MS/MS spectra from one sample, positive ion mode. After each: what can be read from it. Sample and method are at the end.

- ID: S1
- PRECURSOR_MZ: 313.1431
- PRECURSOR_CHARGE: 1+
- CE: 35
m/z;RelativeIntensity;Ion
268.264;44;
193.134;154;
165.139;47;
149.024;376;C8H5O3+ (loss of C11H16O)
128.144;34;
91.055;1000;C7H7+
$$$$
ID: Likely Benzyl butyl phthalate, CCCCOC(=O)c1ccccc1C(=O)OCc1ccccc1 or a close isomer (C19H20O4, [M+H]+). (p = 0.85). Eluted at 23.7 min.
Candidates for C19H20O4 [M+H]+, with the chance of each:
  Benzyl butyl phthalate, CCCCOC(=O)c1ccccc1C(=O)OCc1ccccc1 0.85
  none of these 0.15

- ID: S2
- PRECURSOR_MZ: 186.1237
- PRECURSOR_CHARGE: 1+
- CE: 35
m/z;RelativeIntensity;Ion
186.124;1000;C8H16N3O2+ (precursor)
168.138;9;
140.118;40;C7H14N3+ (loss of CH2O2)
123.081;8;
114.843;8;
110.061;15;C6H8NO+ (loss of C2H8N2O)
100.076;10;C5H10NO+ (loss of C3H6N2O)
57.071;11;C4H9+ (loss of C4H7N3O2)
$$$$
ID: Best ion formula, uncertain: C8H16N3O2+. (p = 0.54). Eluted at 23.7 min.

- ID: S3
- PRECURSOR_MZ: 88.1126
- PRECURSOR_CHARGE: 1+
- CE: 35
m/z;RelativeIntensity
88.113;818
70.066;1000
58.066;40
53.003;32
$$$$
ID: Ion formula C5H14N+; adduct and structure open. Eluted at 23.5 min.

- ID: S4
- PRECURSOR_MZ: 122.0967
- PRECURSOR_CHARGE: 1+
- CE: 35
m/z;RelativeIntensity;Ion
122.097;1000;C8H12N+ (precursor)
106.066;5;C7H8N+ (loss of CH4)
95.061;6;
79.055;9;C6H7+ (loss of C2H5N)
$$$$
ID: C8H12N+; most likely C8H11N as [M+H]+. No structure assigned. (p = 0.78). Eluted at 23.7 min.
Candidates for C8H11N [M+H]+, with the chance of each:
  2,5-Xylidine, Cc1ccc(C)c(N)c1 0.30
  2,3-Xylidine, Cc1cccc(N)c1C 0.12
  N,N-Dimethylaniline, CN(C)c1ccccc1 0.11
  2,4-Dimethylaniline, Cc1ccc(N)c(C)c1 0.10
  none of these 0.37

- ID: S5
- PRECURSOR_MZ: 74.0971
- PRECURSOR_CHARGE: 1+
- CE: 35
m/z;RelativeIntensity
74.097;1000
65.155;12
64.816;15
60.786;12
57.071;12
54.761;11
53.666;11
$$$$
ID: Ion formula C4H12N+; adduct and structure open. May be an in-source fragment. Eluted at 23.7 min.

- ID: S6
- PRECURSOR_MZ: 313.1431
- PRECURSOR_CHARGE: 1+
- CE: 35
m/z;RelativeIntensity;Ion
193.134;104;
149.024;377;C8H5O3+ (loss of C11H16O)
91.055;1000;C7H7+
$$$$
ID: Likely Benzyl butyl phthalate, CCCCOC(=O)c1ccccc1C(=O)OCc1ccccc1 or a close isomer (C19H20O4, [M+H]+). Class: Benzene and substituted derivatives. (p = 0.86). Eluted at 23.3 min.
Candidates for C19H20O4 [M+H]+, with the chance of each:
  Benzyl butyl phthalate, CCCCOC(=O)c1ccccc1C(=O)OCc1ccccc1 0.86
  none of these 0.14

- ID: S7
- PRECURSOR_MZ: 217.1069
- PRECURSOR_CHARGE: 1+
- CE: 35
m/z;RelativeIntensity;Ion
217.108;134;C10H17O5+ (precursor)
199.097;72;C10H15O4+ (loss of H2O)
173.081;400;C8H13O4+ (loss of C2H4O)
155.070;1000;C8H11O3+ (loss of C2H6O2)
129.055;133;C6H9O3+ (loss of C4H8O2)
111.044;598;C6H7O2+ (loss of C4H10O3)
101.060;116;C5H9O2+ (loss of C5H8O3)
97.065;68;C6H9O+ (loss of C4H8O4)
91.129;72;
89.061;64;C4H9O2+ (loss of C6H8O3)
83.050;156;C5H7O+ (loss of C5H10O4)
83.046;52;
$$$$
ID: [M+H]+ of C10H16O5; a weak lead is Lactone G (AA-DEG), O=C1CCCCC(=O)OCCOCCO1 or something close to it. (p = 0.61). Eluted at 23.5 min.
Candidates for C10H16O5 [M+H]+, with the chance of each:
  Lactone G (AA-DEG), O=C1CCCCC(=O)OCCOCCO1 0.30
  none of these 0.70

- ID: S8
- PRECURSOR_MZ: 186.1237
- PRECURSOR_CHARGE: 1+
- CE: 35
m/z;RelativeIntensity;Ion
186.124;1000;C8H16N3O2+ (precursor)
140.118;33;C7H14N3+ (loss of CH2O2)
132.136;9;
123.117;13;
123.081;17;
122.941;10;
110.060;27;C6H8NO+ (loss of C2H8N2O)
109.066;12;C7H9O+ (loss of CH7N3O)
100.076;14;C5H10NO+ (loss of C3H6N2O)
98.097;10;C6H12N+ (loss of C2H4N2O2)
86.061;11;C4H8NO+ (loss of C4H8N2O)
57.043;7;C2H5N2+ (loss of C6H11NO2)
$$$$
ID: Best ion formula, uncertain: C8H16N3O2+. This spectrum alone may not be enough to confirm it. (p = 0.68). Eluted at 23.4 min.

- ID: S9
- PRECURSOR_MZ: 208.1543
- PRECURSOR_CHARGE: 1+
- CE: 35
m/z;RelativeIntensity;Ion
208.155;501;C9H22NO4+ (precursor)
146.118;300;
134.973;166;
116.963;451;
101.060;1000;C5H9O2+ (loss of C4H13NO2)
73.066;640;C4H9O+ (loss of C5H13NO3)
63.930;140;
59.050;777;C3H7O+ (loss of C6H15NO3)
$$$$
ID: Best ion formula, uncertain: C9H22NO4+. (p = 0.65). Eluted at 23.6 min.

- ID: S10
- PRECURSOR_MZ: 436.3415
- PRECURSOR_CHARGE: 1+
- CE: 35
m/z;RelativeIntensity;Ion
167.035;41;C8H7O4+
149.024;1000;C8H5O3+
71.086;106;C5H11+
57.071;53;C4H9+
$$$$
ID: C26H46NO4+; most likely C26H42O4 as [M+NH4]+. No structure assigned. (p = 0.92). Eluted at 23.2 min.
Candidates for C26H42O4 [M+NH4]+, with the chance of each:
  Dinonyl phthalate, CCCCCCCCCOC(=O)c1ccccc1C(=O)OCCCCCCCCC 0.11
  Octyl decyl phthalate, CCCCCCCCCCOC(=O)c1ccccc1C(=O)OCCCCCCCC 0.05
  1-O-heptyl 2-O-undecyl benzene-1,2-dicarboxylate, CCCCCCCCCCCOC(=O)c1ccccc1C(=O)OCCCCCCC 0.04
  bis(2-ethylheptyl) benzene-1,2-dicarboxylate, CCCCCC(CC)COC(=O)c1ccccc1C(=O)OCC(CC)CCCCC 0.03
  none of these 0.77

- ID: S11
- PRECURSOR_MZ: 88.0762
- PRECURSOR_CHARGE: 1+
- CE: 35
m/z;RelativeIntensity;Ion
88.076;1000;C4H10NO+ (precursor)
72.697;46;
70.066;193;C4H8N+ (loss of H2O)
58.487;34;
$$$$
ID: Ion formula C4H10NO+; adduct and structure open. This scan alone may not settle the call. (p = 0.90). Eluted at 23.1 min.
Candidates, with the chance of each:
  Diethanolamine, OCCNCCO as [M+H-H2O]+ 0.23
  1,2-dimethylaziridin-2-ol, CN1CC1(C)O as [M+H]+ 0.04
  2-(1-Aziridinyl)ethanol, OCCN1CC1 as [M+H]+ 0.03
  none of these 0.70

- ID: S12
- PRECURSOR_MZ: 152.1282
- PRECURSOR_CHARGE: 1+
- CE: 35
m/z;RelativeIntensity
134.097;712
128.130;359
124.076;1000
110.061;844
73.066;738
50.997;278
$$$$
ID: Ion formula C6H18NO3+; adduct and structure open. Another ion of the same compound would help confirm this. The spectrum may be mixed. Eluted at 23.1 min.

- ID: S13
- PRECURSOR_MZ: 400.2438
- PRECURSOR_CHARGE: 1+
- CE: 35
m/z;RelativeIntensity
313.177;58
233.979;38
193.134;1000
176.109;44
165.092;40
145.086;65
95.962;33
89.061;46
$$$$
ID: Tentative formulas, best first: C19H34N3O6+ (score 0.32, explains 85%); C17H39NO7P+ (score 0.10, explains 92%). Eluted at 23.5 min.

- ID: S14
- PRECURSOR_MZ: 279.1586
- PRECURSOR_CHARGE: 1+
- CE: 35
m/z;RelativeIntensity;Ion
197.658;59;
149.024;1000;C8H5O3+ (loss of C8H18O)
75.665;49;
75.477;44;
71.108;45;
66.141;50;
62.582;47;
$$$$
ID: Ion formula C16H23O4+; adduct and structure open. This scan alone may not settle the call. (p = 0.90). Eluted at 22.9 min.
Candidates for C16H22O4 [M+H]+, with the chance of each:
  Dibutyl phthalate, CCCCOC(=O)c1ccccc1C(=O)OCCCC 0.24
  Diisobutyl phthalate, CC(C)COC(=O)c1ccccc1C(=O)OCC(C)C 0.06
  Octyl hydrogen phthalate, CCCCCCCCOC(=O)c1ccccc1C(=O)O 0.04
  MEHP, CCCCC(CC)COC(=O)c1ccccc1C(=O)O 0.04
  none of these 0.62

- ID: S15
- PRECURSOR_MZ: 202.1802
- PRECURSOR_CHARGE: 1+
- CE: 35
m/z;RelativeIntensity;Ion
202.181;1000;C11H24NO2+ (precursor)
146.118;31;C7H16NO2+ (loss of C4H8)
123.117;27;C9H15+ (loss of C2H9NO2)
102.092;649;C5H12NO+ (loss of C6H12O)
85.065;20;
84.082;22;
62.061;134;C2H8NO+ (loss of C9H16O)
$$$$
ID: [M+H]+ of C11H23NO2, probably 4-Hydroxy-1-(2-hydroxyethyl)-2,2,6,6-tetramethylpiperidine, CC1(C)CC(O)CC(C)(C)N1CCO. (p = 0.78). Eluted at 23.7 min.
Candidates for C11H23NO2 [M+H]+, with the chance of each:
  4-Hydroxy-1-(2-hydroxyethyl)-2,2,6,6-tetramethylpiperidine, CC1(C)CC(O)CC(C)(C)N1CCO 0.78
  1-(2-hydroxyethyl)-2,2,5,6-tetramethylpiperidin-4-ol, CC1C(O)CC(C)(C)N(CCO)C1C 0.04
  1-(2-hydroxyethyl)-2,2,5,5-tetramethylpiperidin-4-ol, CC1(C)CN(CCO)C(C)(C)CC1O 0.04
  none of these 0.14

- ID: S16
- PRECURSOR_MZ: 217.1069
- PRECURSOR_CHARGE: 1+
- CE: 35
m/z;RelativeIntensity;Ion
189.013;193;
178.955;164;
173.081;430;C8H13O4+ (loss of C2H4O)
155.071;1000;C8H11O3+ (loss of C2H6O2)
153.019;156;
127.132;161;
111.045;770;C6H7O2+ (loss of C4H10O3)
101.061;203;C5H9O2+ (loss of C5H8O3)
63.032;183;
$$$$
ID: [M+H]+ of C10H16O5; best candidate, uncertain: Lactone G (AA-DEG), O=C1CCCCC(=O)OCCOCCO1. This scan alone may not settle the call. (p = 0.58). Eluted at 23.0 min.
Candidates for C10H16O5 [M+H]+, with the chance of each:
  Lactone G (AA-DEG), O=C1CCCCC(=O)OCCOCCO1 0.58
  none of these 0.42

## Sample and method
Source: Mus musculus
Acquired on: Thermo Q Exactive Orbitrap
Material: primary NK cells from spleen
Treatment: IL-2 and IL-15 stimulation
Data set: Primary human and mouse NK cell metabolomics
